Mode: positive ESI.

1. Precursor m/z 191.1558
98.9573 8
104.0498 28 C7H6N+ (C5H13N lost)
106.0662 21 C7H8N+ (C5H11N lost)
114.0960 8
117.0580 8
118.0710 10
119.0720 10
120.0772 9
132.0832 20
133.0864 14
133.9941 10
134.0972 14 C9H12N+ (C3H7N lost)
149.1201 10
151.8473 10
160.1089 8
161.1062 16 C10H13N2+ (C2H6 lost)
176.1293 19
191.1556 100 precursor
Call: Ion formula probably C12H19N2+. RT 157 s.
Ranked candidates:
Dimethylphenylpiperazinium, C[N+]1(C)CCN(c2ccccc2)CC1 as [M]+, p=0.09
1-ethyl-4-phenylpiperazine, CCN1CCN(c2ccccc2)CC1 as [M+H]+, p=0.03
not listed, p=0.88

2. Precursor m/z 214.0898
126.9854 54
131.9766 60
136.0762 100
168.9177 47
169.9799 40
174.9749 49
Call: C10H16NO2S+; most likely C10H15NO2S as [M+H]+. No structure assigned. Much of the strong signal is not assigned to this ion. RT 164 s.

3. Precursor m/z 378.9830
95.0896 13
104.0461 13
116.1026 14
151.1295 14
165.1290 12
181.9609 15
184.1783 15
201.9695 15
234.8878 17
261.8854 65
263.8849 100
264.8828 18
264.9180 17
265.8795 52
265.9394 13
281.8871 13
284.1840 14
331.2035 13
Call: Reads as inorganic or metal-containing ion. This scan alone may not settle the call. RT 183 s.

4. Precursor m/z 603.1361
153.1397 21 C9H17N2+
156.1248 17
166.9242 14 C4NaO2S2+
170.1539 18 C10H20NO+
195.0656 100
196.0651 25 C6H14NO4S+
253.1105 35
260.0587 14
296.1374 15
310.1745 14
311.2515 20
313.0649 30
314.0845 15
315.0623 16
316.1160 21
331.0768 16
366.0157 17
393.2334 43
Call: Tentatively monoacetyldapsone, CC(=O)Nc1ccc(S(=O)(=O)c2ccc(N)cc2)cc1 (C14H14N2O3S, [2M+Na]+). Another ion of the same compound would help confirm this. RT 219 s.

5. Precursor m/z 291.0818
64.0482 9
92.0527 22
93.0339 11 C6H5O+ (C8H10N2O2S lost)
93.0559 23 C3H9O3+ (C11H6N2S lost)
108.0456 100
110.0586 10 C6H8NO+ (C8H7NO2S lost)
122.0926 10
124.0254 12
134.0612 35
135.0665 10
143.0965 10
144.1388 10
156.0119 44 C6H6NO2S+ (C8H9NO lost)
167.0837 12 C13H11+ (CH4N2O3S lost)
198.9488 13
223.1126 9
227.1140 12
242.9104 11
Call: Tentatively monoacetyldapsone, CC(=O)Nc1ccc(S(=O)(=O)c2ccc(N)cc2)cc1 (C14H14N2O3S, [M+H]+). RT 220 s.
Ranked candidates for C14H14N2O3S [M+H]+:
monoacetyldapsone, CC(=O)Nc1ccc(S(=O)(=O)c2ccc(N)cc2)cc1, p=0.58
N-(4-acetylphenyl)-4-aminobenzenesulfonamide, CC(=O)c1ccc(NS(=O)(=O)c2ccc(N)cc2)cc1, p=0.07
not listed, p=0.35

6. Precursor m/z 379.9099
165.0196 58
182.9656 84
183.9700 57
186.9827 66
190.9273 60
197.9565 59
198.9575 57
198.9804 66
215.9845 52
218.9393 69
254.9455 53
262.9187 100
263.9546 58
278.9384 69 C8H5Cl2N2O3S+ (H4ClNOS lost)
279.9412 71 C8H5Cl3N3O2+ (H4O2S2 lost)
280.9380 79 C8H7Cl2N2OS2+ (H2ClNO3 lost)
281.8975 84
300.9162 56
Call: Tentatively Clorsulon, Nc1cc(C(Cl)=C(Cl)Cl)c(S(N)(=O)=O)cc1S(N)(=O)=O (C8H8Cl3N3O4S2, [M+H]+). RT 232 s.
Ranked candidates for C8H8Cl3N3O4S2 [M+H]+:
Clorsulon, Nc1cc(C(Cl)=C(Cl)Cl)c(S(N)(=O)=O)cc1S(N)(=O)=O, p=0.57
4-amino-5-(1,2,2-trichloroethenyl)benzene-1,3-disulfonamide, Nc1c(C(Cl)=C(Cl)Cl)cc(S(N)(=O)=O)cc1S(N)(=O)=O, p=0.04
not listed, p=0.39

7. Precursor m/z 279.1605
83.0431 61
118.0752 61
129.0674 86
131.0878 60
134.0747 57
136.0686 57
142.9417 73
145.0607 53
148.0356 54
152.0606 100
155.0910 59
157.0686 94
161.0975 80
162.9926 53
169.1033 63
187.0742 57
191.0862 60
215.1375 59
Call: Ion formula probably C16H23O4+. Much of the strong signal is not assigned to this ion. RT 265 s.

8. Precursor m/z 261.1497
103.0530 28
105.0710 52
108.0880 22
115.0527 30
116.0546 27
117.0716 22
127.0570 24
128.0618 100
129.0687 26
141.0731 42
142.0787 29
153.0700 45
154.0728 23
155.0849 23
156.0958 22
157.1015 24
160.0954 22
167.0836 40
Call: Ion formula probably C16H21O3+. RT 267 s.

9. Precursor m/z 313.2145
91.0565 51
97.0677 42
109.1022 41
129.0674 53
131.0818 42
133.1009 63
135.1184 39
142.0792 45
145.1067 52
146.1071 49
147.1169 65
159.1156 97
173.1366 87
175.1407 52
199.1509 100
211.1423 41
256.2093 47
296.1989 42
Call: Composition C19H30NaO2+; not identified further. Another ion of the same compound would help confirm this. Much of the strong signal is not assigned to this ion. RT 305 s.

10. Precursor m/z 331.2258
105.0697 44 C8H9+
109.1043 22
117.0705 28 C9H9+
119.0893 31
131.0845 30 C10H11+
135.1176 78 C10H15+ (C11H16O3 lost)
143.0869 44 C11H11+ (C10H20O3 lost)
147.1179 78 C11H15+ (C10H16O3 lost)
159.1179 80 C12H15+ (C9H16O3 lost)
161.1328 41 C12H17+ (C9H14O3 lost)
175.1508 24
185.1275 26
187.1489 26 C14H19+ (C7H12O3 lost)
215.1798 39 C16H23+ (C5H8O3 lost)
227.1821 25
255.2117 100 C19H27+ (C2H4O3 lost)
256.2135 28
273.2285 30
Call: Ion formula probably C21H31O3+. RT 306 s.

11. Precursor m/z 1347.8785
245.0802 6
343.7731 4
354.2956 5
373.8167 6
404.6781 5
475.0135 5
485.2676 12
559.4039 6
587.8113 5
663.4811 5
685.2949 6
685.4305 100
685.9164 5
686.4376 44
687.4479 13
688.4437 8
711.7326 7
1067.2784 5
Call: Composition C84H126NaO8P2+; not identified further. Another ion of the same compound would help confirm this. Much of the strong signal is not assigned to this ion. RT 431 s.

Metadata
MS platform: maXis
Study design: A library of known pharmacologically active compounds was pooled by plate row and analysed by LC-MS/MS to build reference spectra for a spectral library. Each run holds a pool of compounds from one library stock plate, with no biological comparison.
Run type: standard
Extract: methanol
Dose: 10 µM
Dataset: NIH Pharmacologically Active Library
Accession: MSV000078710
